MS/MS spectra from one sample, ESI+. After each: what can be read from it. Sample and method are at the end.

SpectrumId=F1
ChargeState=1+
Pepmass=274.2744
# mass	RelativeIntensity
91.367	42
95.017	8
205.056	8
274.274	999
Ion formula C16H36NO2+; adduct and structure open. A better scan would help confirm this.

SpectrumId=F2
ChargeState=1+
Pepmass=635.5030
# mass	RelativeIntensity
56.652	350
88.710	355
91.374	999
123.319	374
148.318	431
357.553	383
Ion formula C37H72KO5+; adduct and structure open. Another ion of the same compound would help confirm this. Some main peaks are unassigned, so the spectrum may be mixed.

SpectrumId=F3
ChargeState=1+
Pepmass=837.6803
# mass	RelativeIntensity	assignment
60.040	27
86.097	162	C5H12N+
146.982	58	C2H5NaO4P+
219.985	34
245.975	37
264.270	63	C18H34N+
654.618	999
778.608	848	C44H86NNaO6P+ loss of C3H9N
837.686	291	C47H95N2NaO6P+ precursor
Probably SM 42:1;O2, C47H95N2O6P, as [M+Na]+.

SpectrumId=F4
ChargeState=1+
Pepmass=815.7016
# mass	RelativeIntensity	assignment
86.097	21
184.074	999	C5H15NO4P+
Likely formula C47H95N2O6P ([M+H]+, ion C47H96N2O6P+).

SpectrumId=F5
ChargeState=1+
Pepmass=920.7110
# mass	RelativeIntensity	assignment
86.097	33
184.074	999	C5H15NO4P+
641.062	27
920.710	32	C54H99NO8P+ precursor
Probably PC 46:5, C54H98NO8P, as [M+H]+.

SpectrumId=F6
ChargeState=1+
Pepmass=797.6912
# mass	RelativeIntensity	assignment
57.804	45
69.667	52
84.560	47
87.689	45
89.767	48
91.375	134
121.732	54
126.193	50
169.216	53
184.074	999	C5H15NO4P+
240.313	55
279.578	65
601.478	56
Probably SM 42:1;O2, C47H95N2O6P, as [M+H-H2O]+.

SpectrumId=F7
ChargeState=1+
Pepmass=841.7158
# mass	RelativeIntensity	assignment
184.073	999	C5H15NO4P+
Tentatively the lipid SM 44:2;O2 (C49H97N2O6P, [M+H]+).

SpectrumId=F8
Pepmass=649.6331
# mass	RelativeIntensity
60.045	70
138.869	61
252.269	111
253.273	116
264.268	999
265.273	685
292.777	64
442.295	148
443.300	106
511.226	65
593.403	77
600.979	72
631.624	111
Ion formula C42H82NO3+; adduct and structure open. What was isolated is the M+1 isotope of that ion.

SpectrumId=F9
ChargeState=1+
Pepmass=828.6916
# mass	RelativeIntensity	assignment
184.074	133	C9H12O4+•
252.269	144	C17H34N+
264.269	999	C18H34N+
282.279	70	C18H36NO+
384.383	64	C24H50NO2+
618.617	93	C41H80NO2+
630.619	464	C42H80NO2+
632.634	56	C42H82NO2+
648.631	176	C42H82NO3+
Best ion formula, uncertain: C48H94NO9+. Class: Sphingolipids.

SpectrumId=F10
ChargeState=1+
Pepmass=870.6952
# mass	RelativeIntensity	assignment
86.097	21
184.074	999	C5H15NO4P+
870.700	33	C50H97NO8P+ precursor
Likely formula C50H96NO8P ([M+H]+, ion C50H97NO8P+).

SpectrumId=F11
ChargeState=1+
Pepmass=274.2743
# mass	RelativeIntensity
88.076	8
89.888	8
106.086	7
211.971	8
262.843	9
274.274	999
Ion formula C16H36NO2+; adduct and structure open.

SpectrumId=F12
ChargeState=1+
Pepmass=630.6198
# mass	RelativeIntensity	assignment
252.269	96	C17H34N+
264.269	999	C18H34N+
282.279	146	C18H36NO+
630.624	59	C42H80NO2+ precursor
Tentatively the lipid Cer 42:2;O2 (C42H81NO3, [M+H-H2O]+).

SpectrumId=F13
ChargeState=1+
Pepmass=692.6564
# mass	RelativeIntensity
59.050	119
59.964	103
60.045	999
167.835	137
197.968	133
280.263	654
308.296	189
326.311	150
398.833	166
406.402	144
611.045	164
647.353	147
Candidate ion formulas, none certain: C44H86NO4+ 0.68. Under C44H86NO4+: peaks explained: 308.296 C20H38NO+, 280.263 C18H34NO+, 60.045 C2H6NO+, 59.050 C3H7O+.

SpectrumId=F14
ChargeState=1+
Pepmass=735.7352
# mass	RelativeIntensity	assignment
88.112	999	C5H14N+
215.068	21
232.013	23
264.270	26
285.319	25
295.071	20
378.925	27
385.978	23
559.215	26
647.825	24
729.782	24
Tentatively the lipid Cer 47:2;O2 (C47H91NO3, [M+NH4]+).

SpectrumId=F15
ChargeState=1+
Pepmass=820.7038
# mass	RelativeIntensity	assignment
102.106	65
175.977	68
185.165	82
252.269	118	C17H34N+
264.268	999	C18H34N+
292.303	116
636.839	99
640.634	110
725.705	79
820.709	110	C50H94NO7+ precursor
Tentatively the lipid HexCer 44:2;O2 (C50H95NO8, [M+H-H2O]+). Another ion of the same compound would help confirm this.

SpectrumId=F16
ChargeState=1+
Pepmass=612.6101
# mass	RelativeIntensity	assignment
75.971	31
117.130	31
180.977	34
264.269	999	C18H34N+
577.516	48
Best ion formula, uncertain: C42H78NO+. Another ion of the same compound would help confirm this.

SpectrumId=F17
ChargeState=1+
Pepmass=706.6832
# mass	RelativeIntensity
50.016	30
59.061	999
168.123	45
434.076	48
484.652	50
By mass alone: 59.061 C2H7N2+. Candidate ion formulas, none certain: C44H88N3O3+ 0.34.

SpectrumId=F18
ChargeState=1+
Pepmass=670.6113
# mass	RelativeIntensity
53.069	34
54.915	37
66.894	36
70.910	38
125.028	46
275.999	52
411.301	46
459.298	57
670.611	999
Ion formula C42H81NNaO3+; adduct and structure open. Another ion of the same compound would help confirm this.

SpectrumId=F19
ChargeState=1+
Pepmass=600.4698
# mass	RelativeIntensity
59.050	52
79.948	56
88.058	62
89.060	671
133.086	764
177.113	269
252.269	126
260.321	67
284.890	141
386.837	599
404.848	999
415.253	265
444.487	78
Likely Polidocanol, CCCCCCCCCCCCOCCOCCOCCOCCOCCOCCOCCOCCOCCO or a close isomer (C30H62O10, [M+NH4]+).

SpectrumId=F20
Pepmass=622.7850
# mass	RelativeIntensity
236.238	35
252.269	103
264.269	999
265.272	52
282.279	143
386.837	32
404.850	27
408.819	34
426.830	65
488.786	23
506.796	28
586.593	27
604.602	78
Likely inorganic or metal-containing ion. A better scan would help confirm this.

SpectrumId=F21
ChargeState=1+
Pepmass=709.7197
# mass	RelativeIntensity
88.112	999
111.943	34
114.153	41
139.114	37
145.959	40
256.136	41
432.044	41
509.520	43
By mass alone: 88.112 C5H14N+. Candidate ion formulas, none certain: C45H93N2O3+ 0.09.

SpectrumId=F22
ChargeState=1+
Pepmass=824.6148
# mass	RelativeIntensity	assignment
65.009	116
70.979	118
164.009	999	C2H8NNaO4P+
173.151	112
184.074	226
187.941	125
218.750	112
225.764	134
661.611	182
683.595	665	C43H80NaO4+
781.556	199
824.607	212	C45H88NNaO8P+ precursor
Best ion formula, uncertain: C45H88NNaO8P+. Class: Glycerophospholipids.

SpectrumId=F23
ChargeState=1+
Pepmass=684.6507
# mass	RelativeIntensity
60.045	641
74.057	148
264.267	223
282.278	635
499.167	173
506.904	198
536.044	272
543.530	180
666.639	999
Precursor loses H2O to 666.639. By mass alone: 60.045 C2H6NO+.

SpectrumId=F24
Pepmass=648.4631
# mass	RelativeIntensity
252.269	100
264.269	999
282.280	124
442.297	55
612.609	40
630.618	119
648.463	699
Ion formula C42H64O3P+; adduct and structure open. What was isolated is the M+1 isotope of that ion.

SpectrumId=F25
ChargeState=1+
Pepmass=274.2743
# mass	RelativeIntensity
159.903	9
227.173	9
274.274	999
Ion formula C16H36NO2+; adduct and structure open. A better scan would help confirm this.

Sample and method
Organism or sample type: Homo sapiens
Acquired on: Thermo Q Exactive Orbitrap
Study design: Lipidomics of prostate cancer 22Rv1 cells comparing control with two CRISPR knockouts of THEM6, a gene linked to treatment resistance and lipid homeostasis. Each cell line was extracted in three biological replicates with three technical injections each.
Material: prostate cancer cells
Strain: 22Rv1
Genotype: THEM6 knockout 1 (CRISPR)
Extract: butanol-methanol 1:1
Sample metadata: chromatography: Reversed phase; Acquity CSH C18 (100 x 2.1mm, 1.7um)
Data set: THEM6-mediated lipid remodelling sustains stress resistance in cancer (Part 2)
